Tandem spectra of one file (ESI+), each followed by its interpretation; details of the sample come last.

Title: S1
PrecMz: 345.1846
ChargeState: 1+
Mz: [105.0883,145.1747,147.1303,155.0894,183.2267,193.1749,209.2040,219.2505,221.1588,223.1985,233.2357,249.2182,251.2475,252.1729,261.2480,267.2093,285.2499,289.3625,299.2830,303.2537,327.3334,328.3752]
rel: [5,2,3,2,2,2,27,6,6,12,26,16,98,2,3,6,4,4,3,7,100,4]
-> Ion formula probably C24H25O2+. A better scan would help confirm this. Some main peaks are unassigned, so the spectrum may be mixed. Retention 14.8 min.

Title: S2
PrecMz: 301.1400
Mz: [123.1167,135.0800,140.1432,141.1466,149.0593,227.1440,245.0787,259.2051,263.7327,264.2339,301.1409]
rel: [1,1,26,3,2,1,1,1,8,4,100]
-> Ion formula probably C16H22NaO4+. A better scan would help confirm this. Retention 14.8 min.

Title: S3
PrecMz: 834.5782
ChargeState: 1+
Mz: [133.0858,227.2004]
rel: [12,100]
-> [M+NH4]+ of C40H80O16; a weak lead is CCCCCCCCCCCC(=O)OCCOCCOCCOCCOCCOCCOCCOCCOCCOCCOCCOCCOCCOCCO or something close to it. Retention 14.9 min.
Peak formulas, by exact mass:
  227.2004 C14H27O2+
  133.0858 C6H13O3+
Possible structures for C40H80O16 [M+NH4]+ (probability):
  CCCCCCCCCCCC(=O)OCCOCCOCCOCCOCCOCCOCCOCCOCCOCCOCCOCCOCCOCCO: 0.51
  none of these: 0.49

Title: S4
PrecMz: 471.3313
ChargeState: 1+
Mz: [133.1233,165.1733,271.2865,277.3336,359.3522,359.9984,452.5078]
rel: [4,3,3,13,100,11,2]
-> The ion is C26H47O7+. A better scan would help confirm this. Retention 14.9 min.

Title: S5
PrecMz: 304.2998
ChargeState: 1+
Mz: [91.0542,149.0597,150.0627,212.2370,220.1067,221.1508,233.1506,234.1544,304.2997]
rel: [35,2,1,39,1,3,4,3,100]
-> Likely Benzododecinium, CCCCCCCCCCCC[N+](C)(C)Cc1ccccc1 or a close isomer (C21H38N, [M]+). Class: Benzene and substituted derivatives. Retention 14.9 min.
Peak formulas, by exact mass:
  304.2997 C21H38N+ (precursor)
  212.2370 C14H30N+ loss of C7H8
  91.0542 C7H7+
Possible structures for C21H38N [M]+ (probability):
  Benzododecinium, CCCCCCCCCCCC[N+](C)(C)Cc1ccccc1: 0.45
  none of these: 0.55

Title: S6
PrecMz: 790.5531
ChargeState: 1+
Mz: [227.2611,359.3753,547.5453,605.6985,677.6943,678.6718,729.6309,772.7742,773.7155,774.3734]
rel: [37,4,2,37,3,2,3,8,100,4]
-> Ion formula probably C38H80NO15+. A better scan would help confirm this. Some main peaks are unassigned, so the spectrum may be mixed. Retention 15.0 min.

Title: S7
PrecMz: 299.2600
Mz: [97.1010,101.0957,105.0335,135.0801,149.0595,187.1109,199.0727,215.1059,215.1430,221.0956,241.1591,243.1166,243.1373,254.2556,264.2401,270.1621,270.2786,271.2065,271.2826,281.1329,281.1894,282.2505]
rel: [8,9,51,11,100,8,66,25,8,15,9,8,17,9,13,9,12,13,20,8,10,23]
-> Low-mass fragments fit 97.1010 C7H13+. Retention 15.1 min.

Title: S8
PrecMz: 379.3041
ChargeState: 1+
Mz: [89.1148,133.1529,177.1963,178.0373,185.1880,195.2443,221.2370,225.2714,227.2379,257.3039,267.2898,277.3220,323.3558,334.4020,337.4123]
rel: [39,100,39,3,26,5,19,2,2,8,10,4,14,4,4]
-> The ion is C20H43O6+. A better scan would help confirm this. Some main peaks are unassigned, so the spectrum may be mixed. Retention 15.1 min.

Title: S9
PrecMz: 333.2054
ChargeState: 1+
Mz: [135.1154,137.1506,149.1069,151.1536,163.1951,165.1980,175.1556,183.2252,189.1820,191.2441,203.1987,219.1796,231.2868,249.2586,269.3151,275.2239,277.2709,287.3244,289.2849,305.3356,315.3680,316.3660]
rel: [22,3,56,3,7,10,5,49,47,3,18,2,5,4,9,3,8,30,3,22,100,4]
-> The ion is C20H29O4+. A better scan would help confirm this. Some main peaks are unassigned, so the spectrum may be mixed. Retention 15.1 min.

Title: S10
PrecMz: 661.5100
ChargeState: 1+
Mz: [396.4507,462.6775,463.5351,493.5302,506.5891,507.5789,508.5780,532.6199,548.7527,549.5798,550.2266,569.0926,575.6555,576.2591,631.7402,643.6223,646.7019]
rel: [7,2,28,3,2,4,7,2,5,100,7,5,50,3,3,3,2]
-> Likely inorganic or metal-containing ion. A better scan would help confirm this. Retention 15.2 min.

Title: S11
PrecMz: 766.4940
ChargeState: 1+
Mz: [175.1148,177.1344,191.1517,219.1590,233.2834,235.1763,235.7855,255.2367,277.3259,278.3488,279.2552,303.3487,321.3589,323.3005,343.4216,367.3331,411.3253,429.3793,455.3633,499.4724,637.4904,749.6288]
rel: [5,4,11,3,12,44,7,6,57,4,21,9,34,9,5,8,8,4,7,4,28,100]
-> The ion is C38H72NO14+. A better scan would help confirm this. Some main peaks are unassigned, so the spectrum may be mixed. Retention 15.2 min.

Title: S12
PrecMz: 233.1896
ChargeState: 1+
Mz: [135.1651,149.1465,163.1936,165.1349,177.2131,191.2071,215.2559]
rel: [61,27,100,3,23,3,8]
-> The ion is C16H25O+. A better scan would help confirm this. Some main peaks are unassigned, so the spectrum may be mixed. Retention 15.3 min.

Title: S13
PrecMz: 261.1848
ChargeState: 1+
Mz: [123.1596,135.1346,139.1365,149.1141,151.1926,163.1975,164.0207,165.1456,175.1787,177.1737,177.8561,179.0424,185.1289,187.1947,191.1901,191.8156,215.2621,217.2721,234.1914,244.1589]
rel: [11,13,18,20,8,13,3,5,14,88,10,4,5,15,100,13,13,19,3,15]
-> The ion is C17H25O2+. A better scan would help confirm this. Some main peaks are unassigned, so the spectrum may be mixed. Retention 15.3 min.

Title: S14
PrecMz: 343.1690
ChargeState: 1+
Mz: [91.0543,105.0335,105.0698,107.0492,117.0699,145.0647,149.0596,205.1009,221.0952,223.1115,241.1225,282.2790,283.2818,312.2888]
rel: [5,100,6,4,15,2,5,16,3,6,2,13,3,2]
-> Likely formula C24H22O2 ([M+H]+, ion C24H23O2+). Retention 15.3 min.
Peak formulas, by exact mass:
  223.1115 C16H15O+
  205.1009 C16H13+
  149.0596 C9H9O2+
  117.0699 C9H9+
  107.0492 C7H7O+
  105.0698 C8H9+
  105.0335 C7H5O+
  91.0543 C7H7+
Possible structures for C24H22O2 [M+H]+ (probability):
  1,3,6-triphenylhexane-1,6-dione, O=C(CCC(CC(=O)c1ccccc1)c1ccccc1)c1ccccc1: 0.09
  O=C(CC(C(=O)CCc1ccccc1)c1ccccc1)c1ccccc1 (in silico): 0.05
  none of these: 0.86

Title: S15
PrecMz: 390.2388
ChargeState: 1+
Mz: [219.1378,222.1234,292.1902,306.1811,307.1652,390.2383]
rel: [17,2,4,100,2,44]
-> Likely formula C21H31N3O4 ([M+H]+, ion C21H32N3O4+). Retention 15.3 min.
Peak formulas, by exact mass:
  390.2383 C21H32N3O4+ (precursor)
  306.1811 C16H24N3O3+ loss of C5H8O
  292.1902 C17H26NO3+ loss of C4H6N2O
  219.1378 C14H19O2+

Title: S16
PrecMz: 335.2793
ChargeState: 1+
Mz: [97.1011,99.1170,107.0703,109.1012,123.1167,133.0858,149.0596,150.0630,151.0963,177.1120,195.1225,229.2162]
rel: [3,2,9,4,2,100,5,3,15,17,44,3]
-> [M+H]+ of C18H38O5; a weak lead is 2-[2-[2-(2-decoxyethoxy)ethoxy]ethoxy]ethanol, CCCCCCCCCCOCCOCCOCCOCCO or something close to it. Class: Organooxygen compounds. Retention 15.3 min.
Peak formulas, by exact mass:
  195.1225 C8H19O5+
  151.0963 C6H15O4+
  107.0703 C4H11O3+
Possible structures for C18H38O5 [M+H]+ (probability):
  2-[2-[2-(2-decoxyethoxy)ethoxy]ethoxy]ethanol, CCCCCCCCCCOCCOCCOCCOCCO: 0.62
  2-[2-[2-[2-(8-methylnonoxy)ethoxy]ethoxy]ethoxy]ethanol, CC(C)CCCCCCCOCCOCCOCCOCCO: 0.05
  none of these: 0.33

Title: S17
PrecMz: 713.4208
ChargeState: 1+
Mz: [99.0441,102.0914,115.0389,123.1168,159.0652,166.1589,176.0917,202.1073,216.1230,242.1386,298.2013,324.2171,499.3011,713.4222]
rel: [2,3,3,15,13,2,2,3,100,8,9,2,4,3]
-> Ion formula probably C36H61N2O12+. Retention 15.4 min.
Peak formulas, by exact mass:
  713.4222 C36H61N2O12+ (precursor)
  499.3011 C25H43N2O8+
  298.2013 C16H28NO4+
  242.1386 C12H20NO4+
  216.1230 C10H18NO4+
  159.0652 C7H11O4+
  123.1168 C9H15+

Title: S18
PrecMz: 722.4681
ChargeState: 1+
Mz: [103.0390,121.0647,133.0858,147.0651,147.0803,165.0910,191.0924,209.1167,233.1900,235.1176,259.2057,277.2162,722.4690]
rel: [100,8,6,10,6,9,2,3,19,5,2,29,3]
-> Tentatively CC(C)(C)CC(C)(C)c1ccc(OCCOCCOCCOCCOCCOCCOCCOCCOCCOCCOCC(=O)O)cc1 (C36H64O13, [M+NH4]+). Retention 15.4 min.
Peak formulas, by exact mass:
  722.4690 C36H68NO13+ (precursor)
  277.2162 C18H29O2+
  235.1176 C10H19O6+
  233.1900 C16H25O+
  165.0910 C10H13O2+
  147.0803 C10H11O+
  147.0651 C6H11O4+
  133.0858 C6H13O3+
  121.0647 C8H9O+
  103.0390 C4H7O3+
Possible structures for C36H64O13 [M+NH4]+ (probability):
  CC(C)(C)CC(C)(C)c1ccc(OCCOCCOCCOCCOCCOCCOCCOCCOCCOCCOCC(=O)O)cc1: 0.54
  CCCCCCCCc1ccc(OCCOCCOCCOCCOCCOCCOCCOCCOCCOCCOCC(=O)O)cc1: 0.14
  none of these: 0.32

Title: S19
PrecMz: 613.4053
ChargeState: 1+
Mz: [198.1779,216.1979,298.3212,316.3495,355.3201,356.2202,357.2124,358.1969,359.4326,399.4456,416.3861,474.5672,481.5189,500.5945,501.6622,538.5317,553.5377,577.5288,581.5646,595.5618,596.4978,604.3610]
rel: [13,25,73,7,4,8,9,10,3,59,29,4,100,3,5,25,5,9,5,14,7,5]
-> Ion formula probably C32H57N2O9+. A better scan would help confirm this. Retention 15.4 min.

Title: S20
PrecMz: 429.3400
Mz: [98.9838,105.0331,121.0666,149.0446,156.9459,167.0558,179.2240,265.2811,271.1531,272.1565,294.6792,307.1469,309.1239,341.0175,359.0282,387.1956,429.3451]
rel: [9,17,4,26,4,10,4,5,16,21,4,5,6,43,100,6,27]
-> Likely siloxane background ion. Retention 15.5 min.

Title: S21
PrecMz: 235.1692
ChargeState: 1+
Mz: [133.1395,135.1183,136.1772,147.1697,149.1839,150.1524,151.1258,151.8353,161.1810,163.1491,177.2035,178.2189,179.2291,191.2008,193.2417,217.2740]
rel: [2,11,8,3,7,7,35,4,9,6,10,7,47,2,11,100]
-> The ion is C15H23O2+. A better scan would help confirm this. Some main peaks are unassigned, so the spectrum may be mixed. Retention 15.6 min.

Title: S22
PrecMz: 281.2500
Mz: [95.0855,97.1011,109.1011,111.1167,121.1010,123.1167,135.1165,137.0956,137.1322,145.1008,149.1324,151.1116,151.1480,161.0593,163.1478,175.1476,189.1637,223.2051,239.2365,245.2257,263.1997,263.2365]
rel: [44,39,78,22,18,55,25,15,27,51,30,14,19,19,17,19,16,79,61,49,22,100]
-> No confident match or formula. Retention 15.7 min.

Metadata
Sample origin: Homo sapiens
Acquired on: LTQ Orbitrap Velos
Run details: time: 48 h; material: primary human airway epithelial cells; treatment: mock infection; method: lipidomics LC-MS/MS positive mode, HSS T3 column, LTQ Orbitrap Velos
Title: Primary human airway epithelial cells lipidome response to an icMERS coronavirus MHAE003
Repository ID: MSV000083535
